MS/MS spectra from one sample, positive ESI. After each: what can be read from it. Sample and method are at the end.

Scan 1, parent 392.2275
abundant, >50%: 97.0646 [C6H9O+]; 99.0438 [C5H7O2+]; 113.0597 [C6H9O2+]
less abundant, 15-50%: 101.0598 [C5H9O2+]; 111.0440 [C6H7O2+]; 111.0806 [C7H11O+]; 115.0753 [C6H11O2+]; 121.1011 [C9H13+]; 123.0804 [C8H11O+]; 127.0748 [C7H11O2+]; 131.0703 [C6H11O3+]; 157.0866 [C8H13O3+]; 164.1078 [C10H14NO+]; 374.2402
Best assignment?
Tentative composition C18H34NO8+. (p = 0.64). RT 50 s.

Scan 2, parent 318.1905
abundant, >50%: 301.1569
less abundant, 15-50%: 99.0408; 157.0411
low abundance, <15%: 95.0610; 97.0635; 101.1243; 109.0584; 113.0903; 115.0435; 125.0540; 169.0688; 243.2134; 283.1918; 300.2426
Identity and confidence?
The ion is C15H28NO6+. A better scan would help confirm this. Much of the strong signal is not assigned to this ion. RT 81 s.

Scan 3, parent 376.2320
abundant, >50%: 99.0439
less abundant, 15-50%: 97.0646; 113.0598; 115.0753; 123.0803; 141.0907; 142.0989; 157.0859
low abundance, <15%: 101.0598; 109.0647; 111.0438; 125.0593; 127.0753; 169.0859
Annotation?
Ranked ion formulas (unconfirmed): C18H34NO7+ (91% of fragment height). If C18H34NO7+: main product ions: 169.0859 C9H13O3+, 157.0859 C8H13O3+, 141.0907 C8H13O2+, 127.0753 C7H11O2+, 125.0593 C7H9O2+, 123.0803 C8H11O+, 115.0753 C6H11O2+, 113.0598 C6H9O2+, 111.0438 C6H7O2+, 109.0647 C7H9O+, 101.0598 C5H9O2+, 99.0439 C5H7O2+, 97.0646 C6H9O+. RT 33 s.

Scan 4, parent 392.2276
abundant, >50%: 97.0647 [C6H9O+]; 99.0438 [C5H7O2+]; 113.0594 [C6H9O2+]; 115.0749 [C6H11O2+]
less abundant, 15-50%: 101.0594 [C5H9O2+]; 111.0437 [C6H7O2+]; 111.0813 [C7H11O+]; 123.0799 [C8H11O+]; 125.0599 [C7H9O2+]; 131.0702 [C6H11O3+]; 141.0913 [C8H13O2+]; 157.0859 [C8H13O3+]; 169.0861 [C9H13O3+]; 374.2350
Identity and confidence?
Tentative composition C18H34NO8+. (p = 0.64). RT 58 s.

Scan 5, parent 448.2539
abundant, >50%: 97.0645 [C6H9O+]; 99.0439 [C5H7O2+]; 115.0753 [C6H11O2+]; 169.0859 [C9H13O3+]
less abundant, 15-50%: 101.0596 [C5H9O2+]; 109.0647 [C7H9O+]; 111.0802 [C7H11O+]; 113.0595 [C6H9O2+]; 123.0803 [C8H11O+]; 125.0595 [C7H9O2+]; 127.0751 [C7H11O2+]; 131.0705 [C6H11O3+]; 141.0914 [C8H13O2+]; 157.0853 [C8H13O3+]
What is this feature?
Tentative composition C21H38NO9+. (p = 0.59). RT 59 s.

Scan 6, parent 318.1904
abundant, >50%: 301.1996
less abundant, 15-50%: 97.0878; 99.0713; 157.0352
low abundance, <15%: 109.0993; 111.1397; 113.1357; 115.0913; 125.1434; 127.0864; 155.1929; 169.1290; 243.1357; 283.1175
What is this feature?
The ion is C15H28NO6+. A better scan would help confirm this. Much of the strong signal is not assigned to this ion. RT 90 s.

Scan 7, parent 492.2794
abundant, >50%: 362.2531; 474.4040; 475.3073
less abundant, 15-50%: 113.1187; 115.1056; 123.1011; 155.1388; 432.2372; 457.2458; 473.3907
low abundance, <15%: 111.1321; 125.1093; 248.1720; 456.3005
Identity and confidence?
The ion is C23H42NO10+. A better scan would help confirm this. Much of the strong signal is not assigned to this ion. RT 91 s.

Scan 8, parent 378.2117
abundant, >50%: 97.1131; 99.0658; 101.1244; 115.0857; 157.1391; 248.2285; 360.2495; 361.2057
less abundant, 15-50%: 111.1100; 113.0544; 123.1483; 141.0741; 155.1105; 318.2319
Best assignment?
Small ions: 99.0658 C3H7N4+. RT 67 s.

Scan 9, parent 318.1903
abundant, >50%: 99.0439 [C5H7O2+]
less abundant, 15-50%: 97.0646 [C6H9O+]; 101.0595 [C5H9O2+]; 115.0753 [C6H11O2+]; 157.0860 [C8H13O3+]
low abundance, <15%: 109.0650 [C7H9O+]; 111.0438 [C6H7O2+]; 113.0595 [C6H9O2+]; 123.0804 [C8H11O+]; 125.0601 [C7H9O2+]; 141.0912 [C8H13O2+]; 143.0702 [C7H11O3+]; 145.0499 [C6H9O4+]; 169.0863 [C9H13O3+]
What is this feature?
C15H28NO6+; most likely C15H24O6 as [M+NH4]+. No structure assigned. (p = 0.88). RT 36 s.
Candidates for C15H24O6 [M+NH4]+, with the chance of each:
  CC=COC1C(C2COC(C)(C)O2)OC2OC(C)(C)OC21 (11%)
  something else (89%)

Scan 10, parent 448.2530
abundant, >50%: 97.0646 [C6H9O+]; 99.0439 [C5H7O2+]; 115.0754 [C6H11O2+]; 169.0861 [C9H13O3+]
less abundant, 15-50%: 95.0854 [C7H11+]; 101.0596 [C5H9O2+]; 109.0646 [C7H9O+]; 111.0805 [C7H11O+]; 113.0599 [C6H9O2+]; 123.0804 [C8H11O+]; 125.0597 [C7H9O2+]; 131.0704 [C6H11O3+]; 141.0911 [C8H13O2+]; 318.1926
Annotation?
Tentative composition C21H38NO9+. (p = 0.59). RT 38 s.

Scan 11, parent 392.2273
abundant, >50%: 97.0645 [C6H9O+]; 99.0438 [C5H7O2+]; 113.0596 [C6H9O2+]; 115.0754 [C6H11O2+]
less abundant, 15-50%: 101.0594 [C5H9O2+]; 109.0644 [C7H9O+]; 123.0805 [C8H11O+]; 125.0593 [C7H9O2+]; 131.0704 [C6H11O3+]; 141.0905 [C8H13O2+]; 157.0862 [C8H13O3+]; 164.1076 [C10H14NO+]; 374.2314; 374.2719
What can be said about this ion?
Tentative composition C18H34NO8+. (p = 0.64). RT 93 s.

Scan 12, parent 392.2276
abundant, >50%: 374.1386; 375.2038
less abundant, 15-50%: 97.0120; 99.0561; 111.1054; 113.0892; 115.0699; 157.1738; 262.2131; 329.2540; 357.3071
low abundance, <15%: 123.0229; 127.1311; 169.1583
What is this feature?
Tentative composition C19H30N5O4+. RT 71 s.

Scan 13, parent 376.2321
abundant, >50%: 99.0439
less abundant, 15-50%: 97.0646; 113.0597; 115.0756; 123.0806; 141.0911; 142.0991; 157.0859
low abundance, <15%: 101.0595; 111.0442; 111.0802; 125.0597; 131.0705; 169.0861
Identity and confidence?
Ranked ion formulas (unconfirmed): C18H34NO7+ (94% of fragment height). If C18H34NO7+: fragment formulas: 169.0861 C9H13O3+, 157.0859 C8H13O3+, 141.0911 C8H13O2+, 131.0705 C6H11O3+, 125.0597 C7H9O2+, 123.0806 C8H11O+, 115.0756 C6H11O2+, 113.0597 C6H9O2+, 111.0802 C7H11O+, 111.0442 C6H7O2+, 101.0595 C5H9O2+, 99.0439 C5H7O2+, 97.0646 C6H9O+. RT 65 s.

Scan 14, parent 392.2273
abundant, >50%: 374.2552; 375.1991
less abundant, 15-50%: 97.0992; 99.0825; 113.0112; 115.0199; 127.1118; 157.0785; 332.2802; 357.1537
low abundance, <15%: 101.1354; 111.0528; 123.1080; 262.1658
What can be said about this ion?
Small ions: 127.1118 C8H15O+. RT 94 s.

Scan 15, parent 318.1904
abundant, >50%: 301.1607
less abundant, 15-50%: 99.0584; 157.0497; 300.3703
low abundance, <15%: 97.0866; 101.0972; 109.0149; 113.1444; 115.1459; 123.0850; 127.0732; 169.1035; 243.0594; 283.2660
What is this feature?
Tentative composition C15H28NO6+. A better scan would help confirm this. RT 47 s.

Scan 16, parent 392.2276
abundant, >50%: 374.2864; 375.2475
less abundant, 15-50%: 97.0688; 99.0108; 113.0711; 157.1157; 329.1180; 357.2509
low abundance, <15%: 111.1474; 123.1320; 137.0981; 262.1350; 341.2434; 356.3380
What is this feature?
Small ions: 113.0711 C5H9N2O+. RT 58 s.

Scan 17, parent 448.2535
abundant, >50%: 97.0646 [C6H9O+]; 99.0439 [C5H7O2+]; 115.0754 [C6H11O2+]; 169.0861 [C9H13O3+]
less abundant, 15-50%: 95.0854 [C7H11+]; 101.0594 [C5H9O2+]; 109.0646 [C7H9O+]; 111.0806 [C7H11O+]; 113.0596 [C6H9O2+]; 123.0806 [C8H11O+]; 125.0599 [C7H9O2+]; 127.0755 [C7H11O2+]; 131.0703 [C6H11O3+]; 157.0857 [C8H13O3+]
What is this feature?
Tentative composition C21H38NO9+. (p = 0.59). RT 84 s.

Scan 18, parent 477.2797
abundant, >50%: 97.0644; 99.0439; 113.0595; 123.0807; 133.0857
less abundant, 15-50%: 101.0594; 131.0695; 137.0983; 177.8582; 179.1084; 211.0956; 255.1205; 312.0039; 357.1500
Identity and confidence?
Small ions: 133.0857 C6H13O3+, 123.0807 C8H11O+, 113.0595 C6H9O2+, 101.0594 C5H9O2+, 99.0439 C5H7O2+, 97.0644 C6H9O+. Possible markers: 133.0857 (polyethylene glycol unit). RT 40 s.

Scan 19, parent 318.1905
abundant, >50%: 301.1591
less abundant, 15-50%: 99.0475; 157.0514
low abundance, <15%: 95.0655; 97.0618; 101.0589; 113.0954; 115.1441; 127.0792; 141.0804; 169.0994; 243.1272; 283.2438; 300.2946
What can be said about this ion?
The ion is C15H28NO6+. A better scan would help confirm this. Much of the strong signal is not assigned to this ion. RT 69 s.

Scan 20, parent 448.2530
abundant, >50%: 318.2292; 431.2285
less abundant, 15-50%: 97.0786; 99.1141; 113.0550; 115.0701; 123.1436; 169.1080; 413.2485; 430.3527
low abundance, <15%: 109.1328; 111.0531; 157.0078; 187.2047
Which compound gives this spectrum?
Precursor loses NH3 to 431.2285. Small ions: 169.1080 C7H13N4O+. RT 38 s.

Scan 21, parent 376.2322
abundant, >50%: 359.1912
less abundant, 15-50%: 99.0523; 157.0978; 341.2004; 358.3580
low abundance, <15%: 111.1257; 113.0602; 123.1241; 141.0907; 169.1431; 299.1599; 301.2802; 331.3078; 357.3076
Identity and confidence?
Small ions: 141.0907 C8H13O2+, 113.0602 C6H9O2+. RT 49 s.

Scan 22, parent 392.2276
abundant, >50%: 97.0648 [C6H9O+]; 99.0438 [C5H7O2+]; 113.0595 [C6H9O2+]; 123.0807 [C8H11O+]
less abundant, 15-50%: 95.0853 [C7H11+]; 101.0593 [C5H9O2+]; 111.0806 [C7H11O+]; 115.0753 [C6H11O2+]; 131.0704 [C6H11O3+]; 141.0919 [C8H13O2+]; 153.0921; 157.0860 [C8H13O3+]; 164.1079; 374.2530
Identity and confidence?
Tentative composition C18H34NO8+. (p = 0.64). RT 70 s.

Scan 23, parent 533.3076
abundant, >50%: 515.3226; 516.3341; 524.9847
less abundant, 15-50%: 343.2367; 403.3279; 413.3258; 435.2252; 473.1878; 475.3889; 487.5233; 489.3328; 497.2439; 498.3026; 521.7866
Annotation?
Tentative composition C30H45O8+. A better scan would help confirm this. Much of the strong signal is not assigned to this ion. RT 42 s.

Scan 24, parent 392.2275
abundant, >50%: 97.0646 [C6H9O+]; 99.0439 [C5H7O2+]; 113.0597 [C6H9O2+]
less abundant, 15-50%: 95.0850 [C7H11+]; 99.0814; 101.0595 [C5H9O2+]; 109.1004 [C8H13+]; 111.0802 [C7H11O+]; 115.0751 [C6H11O2+]; 123.0808 [C8H11O+]; 131.0702 [C6H11O3+]; 149.0243; 157.0860 [C8H13O3+]; 374.2333
Best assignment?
Tentative composition C18H34NO8+. (p = 0.64). RT 37 s.

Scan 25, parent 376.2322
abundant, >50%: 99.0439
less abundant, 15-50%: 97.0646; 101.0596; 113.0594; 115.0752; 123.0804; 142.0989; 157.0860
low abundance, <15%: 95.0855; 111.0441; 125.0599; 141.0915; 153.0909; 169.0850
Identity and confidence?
Ranked ion formulas (unconfirmed): C18H34NO7+ (90% of fragment height). If C18H34NO7+: assigned ions: 169.0850 C9H13O3+, 157.0860 C8H13O3+, 153.0909 C9H13O2+, 141.0915 C8H13O2+, 125.0599 C7H9O2+, 123.0804 C8H11O+, 115.0752 C6H11O2+, 113.0594 C6H9O2+, 111.0441 C6H7O2+, 101.0596 C5H9O2+, 99.0439 C5H7O2+, 97.0646 C6H9O+, 95.0855 C7H11+. RT 48 s.

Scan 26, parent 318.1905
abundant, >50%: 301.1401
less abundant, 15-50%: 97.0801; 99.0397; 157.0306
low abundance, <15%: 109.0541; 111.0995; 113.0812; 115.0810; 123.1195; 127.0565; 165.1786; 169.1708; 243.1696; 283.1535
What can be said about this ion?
The ion is C15H28NO6+. A better scan would help confirm this. Much of the strong signal is not assigned to this ion. RT 56 s.

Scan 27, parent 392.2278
abundant, >50%: 97.0646 [C6H9O+]; 99.0439 [C5H7O2+]; 113.0597 [C6H9O2+]; 115.0752 [C6H11O2+]
less abundant, 15-50%: 101.0593 [C5H9O2+]; 111.0436 [C6H7O2+]; 111.0803 [C7H11O+]; 123.0802 [C8H11O+]; 127.0754 [C7H11O2+]; 131.0699 [C6H11O3+]; 157.0866 [C8H13O3+]; 164.1069 [C10H14NO+]; 204.1374 [C13H18NO+]; 374.2278
Identity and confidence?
Tentative composition C18H34NO8+. (p = 0.64). RT 82 s.

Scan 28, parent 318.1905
abundant, >50%: 99.0439 [C5H7O2+]
less abundant, 15-50%: 97.0646 [C6H9O+]; 101.0595 [C5H9O2+]; 115.0753 [C6H11O2+]; 157.0859 [C8H13O3+]
low abundance, <15%: 95.0854 [C7H11+]; 109.0648 [C7H9O+]; 111.0439 [C6H7O2+]; 111.0805 [C7H11O+]; 113.0596 [C6H9O2+]; 123.0803 [C8H11O+]; 141.0911 [C8H13O2+]; 145.0505; 169.0856 [C9H13O3+]
Annotation?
C15H28NO6+; most likely C15H24O6 as [M+NH4]+. No structure assigned. (p = 0.87). RT 55 s.
Candidates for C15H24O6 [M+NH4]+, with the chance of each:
  CC=COC1C(C2COC(C)(C)O2)OC2OC(C)(C)OC21 (11%)
  something else (89%)

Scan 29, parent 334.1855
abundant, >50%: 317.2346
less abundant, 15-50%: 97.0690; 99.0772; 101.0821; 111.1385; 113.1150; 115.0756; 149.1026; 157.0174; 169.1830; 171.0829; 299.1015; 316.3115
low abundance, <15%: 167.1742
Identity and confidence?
Small ions: 115.0756 C6H11O2+, 101.0821 C3H9N4+. RT 55 s.

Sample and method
Sample origin: Homo sapiens
Acquired on: LTQ Orbitrap Velos
Preparation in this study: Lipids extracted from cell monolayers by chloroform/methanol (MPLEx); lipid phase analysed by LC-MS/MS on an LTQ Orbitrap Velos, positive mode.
Treatment: Ebola virus infection
Method: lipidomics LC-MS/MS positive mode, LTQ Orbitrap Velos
Extract: chloroform/methanol lipid phase (MPLEx)
Material: hepatocarcinoma cell line cells
Time: 0 h
Project: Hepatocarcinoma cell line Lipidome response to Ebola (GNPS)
Keywords: omics, lipidomics, Ebola
